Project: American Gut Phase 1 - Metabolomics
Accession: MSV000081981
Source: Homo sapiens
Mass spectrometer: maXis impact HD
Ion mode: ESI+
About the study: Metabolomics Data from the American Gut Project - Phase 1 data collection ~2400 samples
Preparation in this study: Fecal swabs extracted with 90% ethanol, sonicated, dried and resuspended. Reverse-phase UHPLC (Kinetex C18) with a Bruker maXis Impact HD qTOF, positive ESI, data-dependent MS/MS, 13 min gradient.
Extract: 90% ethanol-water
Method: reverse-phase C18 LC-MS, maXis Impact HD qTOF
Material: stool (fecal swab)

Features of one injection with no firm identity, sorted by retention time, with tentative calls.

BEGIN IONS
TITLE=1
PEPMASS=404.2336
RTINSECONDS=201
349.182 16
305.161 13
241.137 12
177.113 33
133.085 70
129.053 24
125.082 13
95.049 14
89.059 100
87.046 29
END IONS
By mass alone: 89.059 C4H9O2+. Often a marker: 89.059 (polyethylene glycol unit); isomers are possible.

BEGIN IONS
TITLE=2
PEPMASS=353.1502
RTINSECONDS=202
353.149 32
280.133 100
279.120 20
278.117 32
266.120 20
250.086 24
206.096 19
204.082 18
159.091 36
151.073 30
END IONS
[M+H]+ of C20H20N2O4; probably COc1ccc(C2NC(C(=O)O)Cc3c2[nH]c2ccccc32)cc1OC or a near isomer.
Ranked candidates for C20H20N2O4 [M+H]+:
COc1ccc(C2NC(C(=O)O)Cc3c2[nH]c2ccccc32)c(OC)c1, p=0.20
COc1ccc(C2NC(C(=O)O)Cc3c2[nH]c2ccccc32)cc1OC, p=0.16
COc1ccc(OC)c(C2NC(C(=O)O)Cc3c2[nH]c2ccccc32)c1, p=0.08
CCOc1cc(C2NC(C(=O)O)Cc3c2[nH]c2ccccc32)ccc1O, p=0.07
CCOc1ccc(C2NC(C(=O)O)Cc3c2[nH]c2ccccc32)cc1O, p=0.06
not listed, p=0.43
Peak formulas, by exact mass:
159.091: C10H11N2+
206.096: C15H12N+
250.086: C16H12NO2+
278.117: C18H16NO2+ (C2H5NO2 lost)
280.133: C18H18NO2+ (C2H3NO2 lost)
353.149: C20H21N2O4+ precursor

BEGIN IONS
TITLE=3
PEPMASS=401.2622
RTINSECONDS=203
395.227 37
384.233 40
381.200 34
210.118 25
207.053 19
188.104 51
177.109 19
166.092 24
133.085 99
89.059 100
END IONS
Precursor loses NH3 to 384.233. By mass alone: 89.059 C4H9O2+. Often a marker: 89.059 (polyethylene glycol unit); isomers are possible.

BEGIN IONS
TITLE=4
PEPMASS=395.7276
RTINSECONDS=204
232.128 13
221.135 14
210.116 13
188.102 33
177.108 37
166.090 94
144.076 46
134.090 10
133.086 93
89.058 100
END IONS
By mass alone: 144.076 C5H10N3O2+.

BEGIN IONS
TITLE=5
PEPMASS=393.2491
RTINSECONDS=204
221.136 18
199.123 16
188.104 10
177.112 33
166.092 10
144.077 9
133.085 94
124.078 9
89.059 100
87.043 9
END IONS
By mass alone: 89.059 C4H9O2+. Often a marker: 89.059 (polyethylene glycol unit); isomers are possible. Tentative formulas, best first: C20H33N4O4+ 0.09.

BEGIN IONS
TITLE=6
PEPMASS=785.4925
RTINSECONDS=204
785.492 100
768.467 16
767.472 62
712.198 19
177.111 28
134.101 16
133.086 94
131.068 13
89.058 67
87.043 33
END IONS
Best ion formula, uncertain: C34H74NO18+. The selected precursor is its M+1 isotope peak.

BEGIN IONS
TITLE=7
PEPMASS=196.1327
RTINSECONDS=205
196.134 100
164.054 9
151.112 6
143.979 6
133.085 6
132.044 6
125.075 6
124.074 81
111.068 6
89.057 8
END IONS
Best ion formula, uncertain: C11H18NO2+.

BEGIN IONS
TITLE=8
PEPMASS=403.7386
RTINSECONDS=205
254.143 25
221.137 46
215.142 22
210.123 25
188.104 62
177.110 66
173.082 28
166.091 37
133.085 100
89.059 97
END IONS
By mass alone: 89.059 C4H9O2+. Often a marker: 89.059 (polyethylene glycol unit); isomers are possible.

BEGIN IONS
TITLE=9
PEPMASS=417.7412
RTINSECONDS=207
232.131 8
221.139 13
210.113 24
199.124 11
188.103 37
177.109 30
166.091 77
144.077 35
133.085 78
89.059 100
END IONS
By mass alone: 89.059 C4H9O2+. Often a marker: 89.059 (polyethylene glycol unit); isomers are possible.

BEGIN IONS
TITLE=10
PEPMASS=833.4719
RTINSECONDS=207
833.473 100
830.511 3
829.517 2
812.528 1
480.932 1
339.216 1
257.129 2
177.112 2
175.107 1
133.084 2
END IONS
Best ion formula, uncertain: C36H74NaO19+. Another ion of the same compound would help confirm this.

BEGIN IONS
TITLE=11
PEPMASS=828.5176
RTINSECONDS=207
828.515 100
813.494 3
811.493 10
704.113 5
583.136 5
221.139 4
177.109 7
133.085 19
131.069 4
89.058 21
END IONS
Best ion formula, uncertain: C36H78NO19+. A better scan would help confirm this.

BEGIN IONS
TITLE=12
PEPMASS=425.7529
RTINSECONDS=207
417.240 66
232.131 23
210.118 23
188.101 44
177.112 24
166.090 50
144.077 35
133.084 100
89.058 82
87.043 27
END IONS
By mass alone: 87.043 C4H7O2+.

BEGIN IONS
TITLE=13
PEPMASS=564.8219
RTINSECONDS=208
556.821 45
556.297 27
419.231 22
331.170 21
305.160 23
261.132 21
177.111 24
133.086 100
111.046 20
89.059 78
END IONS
By mass alone: 133.086 C6H13O3+, 89.059 C4H9O2+. Often a marker: 133.086 (polyethylene glycol unit), 89.059 (polyethylene glycol unit); isomers are possible.

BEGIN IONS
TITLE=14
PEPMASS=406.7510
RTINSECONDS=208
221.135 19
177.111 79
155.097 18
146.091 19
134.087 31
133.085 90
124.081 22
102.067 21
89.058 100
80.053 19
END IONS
No annotation.

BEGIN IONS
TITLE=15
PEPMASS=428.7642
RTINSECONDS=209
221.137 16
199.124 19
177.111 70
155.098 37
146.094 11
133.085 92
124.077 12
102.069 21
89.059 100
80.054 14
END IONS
By mass alone: 89.059 C4H9O2+. Often a marker: 89.059 (polyethylene glycol unit); isomers are possible.

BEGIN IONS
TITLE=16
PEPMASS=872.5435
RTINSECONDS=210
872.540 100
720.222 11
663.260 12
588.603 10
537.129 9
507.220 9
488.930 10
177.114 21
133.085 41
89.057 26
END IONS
Best ion formula, uncertain: C38H82NO20+.

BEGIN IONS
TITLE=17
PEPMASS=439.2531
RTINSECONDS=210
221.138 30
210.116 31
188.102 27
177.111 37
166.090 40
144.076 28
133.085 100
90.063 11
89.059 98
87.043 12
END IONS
Best ion formula, uncertain: C20H39O10+. Another ion of the same compound would help confirm this.

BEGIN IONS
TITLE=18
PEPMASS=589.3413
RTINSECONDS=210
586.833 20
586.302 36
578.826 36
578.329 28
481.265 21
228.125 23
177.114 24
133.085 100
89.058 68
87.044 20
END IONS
Best ion formula, uncertain: C26H53O14+. A better scan would help confirm this.

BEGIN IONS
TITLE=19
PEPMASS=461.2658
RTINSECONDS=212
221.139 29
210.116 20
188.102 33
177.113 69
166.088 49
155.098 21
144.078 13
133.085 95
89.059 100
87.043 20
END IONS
By mass alone: 89.059 C4H9O2+. Often a marker: 89.059 (polyethylene glycol unit); isomers are possible.

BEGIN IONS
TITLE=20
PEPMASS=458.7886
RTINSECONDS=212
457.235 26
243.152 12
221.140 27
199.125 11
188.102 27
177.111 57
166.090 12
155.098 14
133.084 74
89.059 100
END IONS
By mass alone: 89.059 C4H9O2+. Often a marker: 89.059 (polyethylene glycol unit); isomers are possible.

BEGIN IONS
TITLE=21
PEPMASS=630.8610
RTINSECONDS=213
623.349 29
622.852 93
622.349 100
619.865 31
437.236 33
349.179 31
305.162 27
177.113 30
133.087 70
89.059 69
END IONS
By mass alone: 89.059 C4H9O2+. Often a marker: 89.059 (polyethylene glycol unit); isomers are possible.

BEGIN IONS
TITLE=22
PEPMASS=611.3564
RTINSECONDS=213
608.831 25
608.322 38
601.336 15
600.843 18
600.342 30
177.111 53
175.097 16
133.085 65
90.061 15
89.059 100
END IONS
By mass alone: 89.059 C4H9O2+. Often a marker: 89.059 (polyethylene glycol unit); isomers are possible.

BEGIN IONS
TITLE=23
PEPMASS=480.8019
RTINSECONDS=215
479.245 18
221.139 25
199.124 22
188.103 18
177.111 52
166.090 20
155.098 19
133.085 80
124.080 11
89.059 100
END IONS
By mass alone: 89.059 C4H9O2+. Often a marker: 89.059 (polyethylene glycol unit); isomers are possible.

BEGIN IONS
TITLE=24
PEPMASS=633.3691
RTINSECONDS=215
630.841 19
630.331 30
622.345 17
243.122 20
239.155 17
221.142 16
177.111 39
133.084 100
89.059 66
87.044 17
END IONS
Best ion formula, uncertain: C28H57O15+. A better scan would help confirm this.

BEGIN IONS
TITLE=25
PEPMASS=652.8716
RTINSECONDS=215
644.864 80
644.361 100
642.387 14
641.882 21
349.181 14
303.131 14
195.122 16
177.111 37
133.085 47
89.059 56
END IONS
By mass alone: 89.059 C4H9O2+. Often a marker: 89.059 (polyethylene glycol unit); isomers are possible.

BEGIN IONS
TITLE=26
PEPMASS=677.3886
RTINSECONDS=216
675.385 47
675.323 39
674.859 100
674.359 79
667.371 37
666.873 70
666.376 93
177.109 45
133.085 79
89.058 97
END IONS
Not annotated.

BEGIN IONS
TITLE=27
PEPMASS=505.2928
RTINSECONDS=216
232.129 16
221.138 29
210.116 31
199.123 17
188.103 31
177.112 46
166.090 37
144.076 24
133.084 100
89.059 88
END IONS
By mass alone: 144.076 C5H10N3O2+, 89.059 C4H9O2+. Often a marker: 89.059 (polyethylene glycol unit); isomers are possible.

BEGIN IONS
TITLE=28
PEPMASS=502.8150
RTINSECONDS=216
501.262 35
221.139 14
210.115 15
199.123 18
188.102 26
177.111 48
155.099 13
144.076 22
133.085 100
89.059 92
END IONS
By mass alone: 144.076 C5H10N3O2+, 89.059 C4H9O2+. Often a marker: 89.059 (polyethylene glycol unit); isomers are possible.

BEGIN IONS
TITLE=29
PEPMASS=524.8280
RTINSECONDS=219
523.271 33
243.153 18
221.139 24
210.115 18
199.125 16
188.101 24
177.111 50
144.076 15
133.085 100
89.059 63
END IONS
By mass alone: 144.076 C5H10N3O2+, 89.059 C4H9O2+. Often a marker: 89.059 (polyethylene glycol unit); isomers are possible.

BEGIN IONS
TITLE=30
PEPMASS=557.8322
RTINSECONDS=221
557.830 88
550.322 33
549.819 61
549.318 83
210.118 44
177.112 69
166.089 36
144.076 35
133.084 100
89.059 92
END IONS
By mass alone: 144.076 C5H10N3O2+, 89.059 C4H9O2+. Often a marker: 89.059 (polyethylene glycol unit); isomers are possible.

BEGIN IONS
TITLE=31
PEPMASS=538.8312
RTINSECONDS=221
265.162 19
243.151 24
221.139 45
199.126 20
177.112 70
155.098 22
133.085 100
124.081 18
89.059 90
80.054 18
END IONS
By mass alone: 89.059 C4H9O2+. Often a marker: 89.059 (polyethylene glycol unit); isomers are possible.

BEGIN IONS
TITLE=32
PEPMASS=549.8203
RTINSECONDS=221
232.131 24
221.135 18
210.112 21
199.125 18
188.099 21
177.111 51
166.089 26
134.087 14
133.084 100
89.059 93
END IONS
By mass alone: 89.059 C4H9O2+. Often a marker: 89.059 (polyethylene glycol unit); isomers are possible.

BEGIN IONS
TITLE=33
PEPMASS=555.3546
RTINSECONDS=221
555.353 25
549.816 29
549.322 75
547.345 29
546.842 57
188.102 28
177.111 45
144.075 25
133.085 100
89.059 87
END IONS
Best ion formula, uncertain: C30H51O9+. A better scan would help confirm this.

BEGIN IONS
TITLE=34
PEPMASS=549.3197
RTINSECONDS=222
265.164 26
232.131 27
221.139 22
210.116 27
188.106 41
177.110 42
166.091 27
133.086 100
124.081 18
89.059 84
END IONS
By mass alone: 89.059 C4H9O2+. Often a marker: 89.059 (polyethylene glycol unit); isomers are possible.
